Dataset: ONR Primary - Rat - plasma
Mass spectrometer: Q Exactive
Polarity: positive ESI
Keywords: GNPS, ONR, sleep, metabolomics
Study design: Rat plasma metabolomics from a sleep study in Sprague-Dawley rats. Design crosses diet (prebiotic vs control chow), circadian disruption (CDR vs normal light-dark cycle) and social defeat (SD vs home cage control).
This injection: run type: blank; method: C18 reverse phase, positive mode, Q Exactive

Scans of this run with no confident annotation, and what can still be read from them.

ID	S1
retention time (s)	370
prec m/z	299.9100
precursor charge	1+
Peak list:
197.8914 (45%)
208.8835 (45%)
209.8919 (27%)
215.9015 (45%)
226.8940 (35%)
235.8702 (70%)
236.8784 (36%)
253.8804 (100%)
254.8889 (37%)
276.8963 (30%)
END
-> Reads as inorganic or metal-containing ion. Confidence 0.80.

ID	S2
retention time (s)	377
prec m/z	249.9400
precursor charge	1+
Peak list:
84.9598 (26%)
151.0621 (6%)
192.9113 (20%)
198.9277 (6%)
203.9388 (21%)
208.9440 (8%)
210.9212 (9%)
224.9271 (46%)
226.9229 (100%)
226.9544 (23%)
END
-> Reads as inorganic or metal-containing ion. Confidence 0.80.

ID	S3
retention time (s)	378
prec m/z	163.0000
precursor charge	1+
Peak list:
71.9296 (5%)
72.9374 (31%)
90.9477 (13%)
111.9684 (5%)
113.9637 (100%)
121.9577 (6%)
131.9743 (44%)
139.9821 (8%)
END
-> Reads as inorganic or metal-containing ion. Confidence 0.80.

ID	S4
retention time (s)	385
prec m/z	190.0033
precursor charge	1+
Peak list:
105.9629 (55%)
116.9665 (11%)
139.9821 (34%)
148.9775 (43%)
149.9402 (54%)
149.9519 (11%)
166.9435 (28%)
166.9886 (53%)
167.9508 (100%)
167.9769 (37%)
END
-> Reads as inorganic or metal-containing ion. Confidence 0.80.

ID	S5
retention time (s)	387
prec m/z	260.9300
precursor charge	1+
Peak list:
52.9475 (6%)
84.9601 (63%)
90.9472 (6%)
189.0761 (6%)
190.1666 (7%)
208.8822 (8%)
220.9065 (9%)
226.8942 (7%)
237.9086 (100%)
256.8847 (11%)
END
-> Reads as inorganic or metal-containing ion. Confidence 0.80.

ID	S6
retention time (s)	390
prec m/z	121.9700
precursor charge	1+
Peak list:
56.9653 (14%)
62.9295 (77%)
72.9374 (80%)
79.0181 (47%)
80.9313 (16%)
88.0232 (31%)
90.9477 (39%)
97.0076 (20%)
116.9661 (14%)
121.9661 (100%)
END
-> Reads as inorganic or metal-containing ion. Confidence 0.80.

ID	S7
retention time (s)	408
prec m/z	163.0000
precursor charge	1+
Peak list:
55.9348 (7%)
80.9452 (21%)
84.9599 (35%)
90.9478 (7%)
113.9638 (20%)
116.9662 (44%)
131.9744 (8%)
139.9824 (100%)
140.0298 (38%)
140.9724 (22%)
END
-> Reads as inorganic or metal-containing ion. Confidence 0.80.

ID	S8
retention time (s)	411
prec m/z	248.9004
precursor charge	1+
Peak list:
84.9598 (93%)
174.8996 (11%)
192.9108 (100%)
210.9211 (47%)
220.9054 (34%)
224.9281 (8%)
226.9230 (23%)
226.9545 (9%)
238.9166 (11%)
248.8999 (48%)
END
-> Reads as inorganic or metal-containing ion. Confidence 0.80.

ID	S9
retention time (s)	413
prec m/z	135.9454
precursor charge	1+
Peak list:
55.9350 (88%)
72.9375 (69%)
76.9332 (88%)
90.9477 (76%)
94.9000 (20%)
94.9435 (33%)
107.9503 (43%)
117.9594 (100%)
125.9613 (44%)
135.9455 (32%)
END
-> Reads as inorganic or metal-containing ion. Confidence 0.80.

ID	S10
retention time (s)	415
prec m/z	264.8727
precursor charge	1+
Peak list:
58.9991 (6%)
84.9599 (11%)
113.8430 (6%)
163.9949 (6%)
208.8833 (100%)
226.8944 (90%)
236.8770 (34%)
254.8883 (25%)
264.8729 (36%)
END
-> Reads as inorganic or metal-containing ion. Confidence 0.80.

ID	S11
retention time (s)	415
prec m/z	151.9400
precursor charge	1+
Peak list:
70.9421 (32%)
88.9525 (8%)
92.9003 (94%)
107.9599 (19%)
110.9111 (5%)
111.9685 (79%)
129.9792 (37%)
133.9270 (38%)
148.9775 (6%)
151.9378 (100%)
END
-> Reads as inorganic or metal-containing ion. Confidence 0.80.

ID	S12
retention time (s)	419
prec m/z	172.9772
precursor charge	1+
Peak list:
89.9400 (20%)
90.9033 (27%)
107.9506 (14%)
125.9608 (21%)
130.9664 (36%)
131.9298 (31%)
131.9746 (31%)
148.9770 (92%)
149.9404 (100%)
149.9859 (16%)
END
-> Reads as inorganic or metal-containing ion. Confidence 0.80.

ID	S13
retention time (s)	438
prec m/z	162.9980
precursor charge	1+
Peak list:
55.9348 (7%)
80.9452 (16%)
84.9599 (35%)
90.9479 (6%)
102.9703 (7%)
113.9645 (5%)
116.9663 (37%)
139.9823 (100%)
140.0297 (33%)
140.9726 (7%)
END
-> Reads as inorganic or metal-containing ion. Confidence 0.80.

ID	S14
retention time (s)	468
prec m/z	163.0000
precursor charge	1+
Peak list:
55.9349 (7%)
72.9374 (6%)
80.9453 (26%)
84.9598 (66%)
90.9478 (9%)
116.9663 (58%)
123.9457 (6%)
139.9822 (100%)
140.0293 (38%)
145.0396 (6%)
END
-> Reads as inorganic or metal-containing ion. Confidence 0.80.

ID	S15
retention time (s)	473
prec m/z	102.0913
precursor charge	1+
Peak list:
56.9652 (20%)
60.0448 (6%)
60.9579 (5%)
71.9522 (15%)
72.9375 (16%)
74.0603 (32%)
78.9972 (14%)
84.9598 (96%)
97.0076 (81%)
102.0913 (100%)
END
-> Composition C5H12NO+; not identified further. Some main peaks are unassigned, so the spectrum may be mixed.

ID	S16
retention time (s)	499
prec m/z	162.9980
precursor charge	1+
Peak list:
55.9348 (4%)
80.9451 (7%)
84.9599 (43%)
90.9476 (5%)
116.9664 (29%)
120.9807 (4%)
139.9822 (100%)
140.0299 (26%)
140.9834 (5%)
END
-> Reads as inorganic or metal-containing ion. Confidence 0.80.

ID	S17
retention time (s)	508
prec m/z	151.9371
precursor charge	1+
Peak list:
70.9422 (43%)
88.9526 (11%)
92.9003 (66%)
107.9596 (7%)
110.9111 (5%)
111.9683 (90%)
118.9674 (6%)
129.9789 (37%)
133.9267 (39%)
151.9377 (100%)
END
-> Reads as inorganic or metal-containing ion. Confidence 0.80.

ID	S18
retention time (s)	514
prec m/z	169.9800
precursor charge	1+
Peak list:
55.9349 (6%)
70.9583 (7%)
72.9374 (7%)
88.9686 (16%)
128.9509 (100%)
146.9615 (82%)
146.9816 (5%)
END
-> Reads as inorganic or metal-containing ion. Confidence 0.80.

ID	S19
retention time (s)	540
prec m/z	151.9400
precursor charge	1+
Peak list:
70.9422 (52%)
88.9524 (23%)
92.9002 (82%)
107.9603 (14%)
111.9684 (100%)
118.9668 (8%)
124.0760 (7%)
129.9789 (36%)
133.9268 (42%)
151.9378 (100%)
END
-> Reads as inorganic or metal-containing ion. Confidence 0.80.

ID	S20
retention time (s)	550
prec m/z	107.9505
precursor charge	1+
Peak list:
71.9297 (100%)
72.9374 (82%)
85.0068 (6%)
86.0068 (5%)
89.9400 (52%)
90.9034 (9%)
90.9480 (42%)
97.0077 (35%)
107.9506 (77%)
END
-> Reads as inorganic or metal-containing ion. Confidence 0.80.

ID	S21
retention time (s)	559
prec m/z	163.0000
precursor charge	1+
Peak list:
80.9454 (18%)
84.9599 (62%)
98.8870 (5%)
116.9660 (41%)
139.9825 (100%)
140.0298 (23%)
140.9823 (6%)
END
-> Reads as inorganic or metal-containing ion. Confidence 0.80.

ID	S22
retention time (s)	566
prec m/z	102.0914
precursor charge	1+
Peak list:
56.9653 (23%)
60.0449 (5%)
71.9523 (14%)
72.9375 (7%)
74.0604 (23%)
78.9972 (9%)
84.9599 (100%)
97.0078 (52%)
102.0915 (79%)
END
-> Composition C5H12NO+; not identified further. Some main peaks are unassigned, so the spectrum may be mixed.

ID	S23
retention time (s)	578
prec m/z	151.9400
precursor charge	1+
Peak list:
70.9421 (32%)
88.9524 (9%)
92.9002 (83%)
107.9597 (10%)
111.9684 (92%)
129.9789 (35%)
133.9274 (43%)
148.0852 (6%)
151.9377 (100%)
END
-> Reads as inorganic or metal-containing ion. Confidence 0.80.

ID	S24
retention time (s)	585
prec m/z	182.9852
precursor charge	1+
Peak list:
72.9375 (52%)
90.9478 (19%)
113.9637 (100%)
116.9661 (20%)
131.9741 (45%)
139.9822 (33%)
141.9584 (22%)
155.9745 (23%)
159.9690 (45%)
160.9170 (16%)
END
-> Reads as inorganic or metal-containing ion. Confidence 0.80.

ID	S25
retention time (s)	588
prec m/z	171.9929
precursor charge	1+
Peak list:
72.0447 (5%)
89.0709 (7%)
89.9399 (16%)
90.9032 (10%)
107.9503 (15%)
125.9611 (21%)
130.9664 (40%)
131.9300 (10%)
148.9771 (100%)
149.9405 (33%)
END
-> Reads as inorganic or metal-containing ion. Confidence 0.80.

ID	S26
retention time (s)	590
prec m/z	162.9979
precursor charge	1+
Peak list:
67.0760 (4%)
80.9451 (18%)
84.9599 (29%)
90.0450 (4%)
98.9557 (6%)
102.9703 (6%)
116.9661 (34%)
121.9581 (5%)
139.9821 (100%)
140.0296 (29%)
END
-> Reads as inorganic or metal-containing ion. Confidence 0.80.

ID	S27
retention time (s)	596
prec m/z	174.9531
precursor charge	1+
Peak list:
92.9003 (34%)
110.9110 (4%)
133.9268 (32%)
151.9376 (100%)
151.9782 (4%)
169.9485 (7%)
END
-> Reads as inorganic or metal-containing ion. Confidence 0.80.

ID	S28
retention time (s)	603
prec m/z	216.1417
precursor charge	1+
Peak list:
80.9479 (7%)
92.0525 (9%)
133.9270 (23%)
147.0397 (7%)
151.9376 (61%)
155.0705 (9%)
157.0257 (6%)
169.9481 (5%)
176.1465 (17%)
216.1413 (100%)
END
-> No formula scored well. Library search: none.

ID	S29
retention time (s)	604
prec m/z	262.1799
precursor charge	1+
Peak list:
57.0703 (10%) C4H9+
58.0656 (26%) C3H8N+
84.9598 (11%)
189.0918 (3%) C12H13O2+
245.1532 (3%) C16H21O2+
262.1798 (100%) C16H24NO2+ precursor
END
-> Composition C16H24NO2+; not identified further. Confidence 0.98.
Ranked candidates: Axomadol, COc1cccc(C2(O)CC(O)CCC2CN(C)C)c1 as [M+H-H2O]+: 30%; C#CCOc1ccccc1OCCCNC(C)(C)C as [M+H]+ (in silico): 3%; none of these: 67%

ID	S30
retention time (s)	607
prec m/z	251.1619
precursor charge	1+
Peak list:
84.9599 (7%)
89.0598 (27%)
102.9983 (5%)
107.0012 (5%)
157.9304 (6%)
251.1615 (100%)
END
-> Best ion formula, uncertain: C13H24NaO3+. Confidence 0.54.
Ranked candidates for C13H24O3 [M+Na]+: CC1CCC(C(C)C)C2(C1)OCC(CO)O2: 28%; none of these: 72%
